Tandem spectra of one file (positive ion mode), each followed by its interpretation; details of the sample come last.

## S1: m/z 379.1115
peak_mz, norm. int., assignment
105.031, 0.866, 
142.937, 0.130, 
163.073, 1.000, 
164.074, 0.105, 
171.041, 0.058, C9H8NaO2+
316.197, 0.072, 
337.199, 0.061, 
339.152, 0.155, 
360.295, 0.049, 
Likely formula C20H20O6 ([M+Na]+, ion C20H20NaO6+). tR 6.6 min.
Ranked candidates for C20H20O6 [M+Na]+: CC(COC(=O)C(C)OC(=O)c1ccccc1)OC(=O)c1ccccc1 (in silico), p=0.06 | CC(COC(=O)c1ccccc1)OC(=O)C(C)OC(=O)c1ccccc1 (in silico), p=0.04 | not listed, p=0.90

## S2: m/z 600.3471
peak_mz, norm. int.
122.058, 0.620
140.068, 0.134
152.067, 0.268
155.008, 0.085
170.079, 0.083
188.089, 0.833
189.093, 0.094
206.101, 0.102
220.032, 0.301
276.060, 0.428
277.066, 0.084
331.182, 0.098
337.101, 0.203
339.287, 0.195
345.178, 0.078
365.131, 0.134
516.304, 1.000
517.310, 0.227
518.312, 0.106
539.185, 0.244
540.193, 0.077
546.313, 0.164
Neutral losses: 3 H2O to 546.313. tR 6.3 min.

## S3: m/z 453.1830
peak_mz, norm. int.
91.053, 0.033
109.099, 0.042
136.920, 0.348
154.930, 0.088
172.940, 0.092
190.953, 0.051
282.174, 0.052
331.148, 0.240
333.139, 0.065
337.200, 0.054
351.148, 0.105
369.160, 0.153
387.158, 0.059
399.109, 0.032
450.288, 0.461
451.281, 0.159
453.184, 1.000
Best ion formula, uncertain: C24H30NaO7+. A better scan would help confirm this. tR 6.6 min.

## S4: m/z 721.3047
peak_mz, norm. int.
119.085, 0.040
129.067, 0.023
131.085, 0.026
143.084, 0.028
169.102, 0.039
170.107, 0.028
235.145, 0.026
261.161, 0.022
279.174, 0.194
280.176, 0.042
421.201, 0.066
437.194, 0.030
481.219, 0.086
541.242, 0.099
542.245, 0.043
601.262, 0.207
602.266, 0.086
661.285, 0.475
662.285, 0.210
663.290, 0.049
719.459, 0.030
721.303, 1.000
Neutral losses: C2H4O2 to 661.285, C6H12O6 to 541.242. Small ions: 131.085 C10H11+. tR 5.7 min.

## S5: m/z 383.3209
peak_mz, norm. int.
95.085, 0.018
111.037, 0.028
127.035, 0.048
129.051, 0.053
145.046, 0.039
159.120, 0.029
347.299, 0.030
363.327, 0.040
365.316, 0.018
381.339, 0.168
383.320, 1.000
Neutral losses: 2 H2O to 347.299. Small ions: 95.085 C7H11+. tR 7.8 min.

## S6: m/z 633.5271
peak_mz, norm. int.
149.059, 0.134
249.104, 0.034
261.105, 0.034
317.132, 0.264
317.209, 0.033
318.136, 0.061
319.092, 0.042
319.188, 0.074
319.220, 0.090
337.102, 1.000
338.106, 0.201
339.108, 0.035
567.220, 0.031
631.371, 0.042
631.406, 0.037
Best ion formula, uncertain: C36H73O8+. A better scan would help confirm this. tR 6.0 min.

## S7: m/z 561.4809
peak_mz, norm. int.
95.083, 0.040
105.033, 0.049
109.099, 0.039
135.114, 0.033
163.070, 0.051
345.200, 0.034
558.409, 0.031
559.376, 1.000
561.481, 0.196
Best ion formula, uncertain: C36H65O4+. A better scan would help confirm this. Some main peaks are unassigned, so the spectrum may be mixed. tR 6.6 min.

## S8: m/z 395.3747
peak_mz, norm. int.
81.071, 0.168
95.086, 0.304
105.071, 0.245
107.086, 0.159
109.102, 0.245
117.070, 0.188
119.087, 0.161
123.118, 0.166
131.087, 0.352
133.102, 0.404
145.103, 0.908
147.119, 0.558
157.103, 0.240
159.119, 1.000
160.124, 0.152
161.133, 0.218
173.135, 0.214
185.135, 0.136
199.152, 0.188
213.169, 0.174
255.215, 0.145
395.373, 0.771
Small ions: 107.086 C8H11+, 81.071 C6H9+. tR 7.6 min.

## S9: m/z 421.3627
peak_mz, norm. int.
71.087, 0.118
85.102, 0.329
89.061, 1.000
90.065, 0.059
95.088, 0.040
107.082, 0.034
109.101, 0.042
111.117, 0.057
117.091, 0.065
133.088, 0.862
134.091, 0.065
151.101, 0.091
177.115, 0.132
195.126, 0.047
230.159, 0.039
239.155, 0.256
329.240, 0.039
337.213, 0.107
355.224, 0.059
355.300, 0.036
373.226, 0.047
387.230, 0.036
Small ions: 117.091 C6H13O2+, 111.117 C8H15+. tR 7.3 min.

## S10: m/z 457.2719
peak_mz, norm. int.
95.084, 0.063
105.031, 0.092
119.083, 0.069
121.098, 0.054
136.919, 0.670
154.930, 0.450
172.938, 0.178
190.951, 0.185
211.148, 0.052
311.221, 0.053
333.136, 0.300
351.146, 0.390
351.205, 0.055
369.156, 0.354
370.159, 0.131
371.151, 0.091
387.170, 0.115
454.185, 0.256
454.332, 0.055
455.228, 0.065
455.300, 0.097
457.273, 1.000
The ion is C22H42NaO8+. A better scan would help confirm this. Some main peaks are unassigned, so the spectrum may be mixed. tR 6.6 min.

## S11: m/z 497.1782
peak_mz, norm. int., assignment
105.033, 0.006, C7H5O+
131.086, 0.005, C10H11+
133.099, 0.008, C10H13+
157.081, 0.012, C6H14NaO3+
161.093, 0.005, 
233.078, 0.123, 
234.081, 0.013, 
261.109, 0.059, 
262.111, 0.007, 
285.110, 0.019, 
305.098, 0.017, 
326.270, 0.010, 
375.147, 0.011, 
381.095, 0.099, 
382.096, 0.021, 
494.328, 0.009, 
494.380, 0.009, 
495.197, 0.006, 
495.300, 0.012, 
495.371, 0.009, 
497.178, 1.000, precursor
Likely formula C25H30O9 ([M+Na]+, ion C25H30NaO9+). tR 5.5 min.

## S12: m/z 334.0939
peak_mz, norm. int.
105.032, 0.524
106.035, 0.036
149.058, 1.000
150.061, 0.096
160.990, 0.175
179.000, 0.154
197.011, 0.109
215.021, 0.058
Unknown. tR 5.9 min.

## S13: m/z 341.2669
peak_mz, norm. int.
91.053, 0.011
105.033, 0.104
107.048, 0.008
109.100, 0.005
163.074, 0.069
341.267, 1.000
Ranked ion formulas (unconfirmed): C20H37O4+ 0.73. The first would be C20H36O4 as [M+H]+. Assuming C20H37O4+: main product ions: 163.074 C10H11O2+, 109.100 C8H13+, 107.048 C7H7O+, 105.033 C7H5O+, 91.053 C7H7+. tR 6.9 min.

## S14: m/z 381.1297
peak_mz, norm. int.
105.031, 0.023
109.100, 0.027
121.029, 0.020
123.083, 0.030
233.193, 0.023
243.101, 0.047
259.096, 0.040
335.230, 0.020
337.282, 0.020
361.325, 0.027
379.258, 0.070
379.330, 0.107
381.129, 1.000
The ion is C20H22NaO6+. A better scan would help confirm this. tR 5.8 min.

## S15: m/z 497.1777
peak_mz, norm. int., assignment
105.032, 0.015, C7H5O+
129.051, 0.135, C4H10NaO3+
163.075, 0.015, C10H11O2+
233.077, 0.091, 
261.109, 0.042, 
277.067, 0.337, 
278.071, 0.042, 
317.097, 0.017, 
375.140, 0.090, 
376.143, 0.024, 
381.093, 0.057, C19H18NaO7+ (loss of C6H12O2)
382.096, 0.017, 
495.372, 0.012, 
497.177, 1.000, precursor
Likely formula C25H30O9 ([M+Na]+, ion C25H30NaO9+). tR 5.6 min.

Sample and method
Organism or sample type: Homo sapiens
Mass spectrometer: maXis
Preparation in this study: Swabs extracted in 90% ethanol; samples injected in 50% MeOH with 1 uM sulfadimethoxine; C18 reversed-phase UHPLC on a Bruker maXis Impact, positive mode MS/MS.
Treatment: before probiotic supplement
Material: rectal swab
Method: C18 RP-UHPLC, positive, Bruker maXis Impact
Clinical group: pregnant
Data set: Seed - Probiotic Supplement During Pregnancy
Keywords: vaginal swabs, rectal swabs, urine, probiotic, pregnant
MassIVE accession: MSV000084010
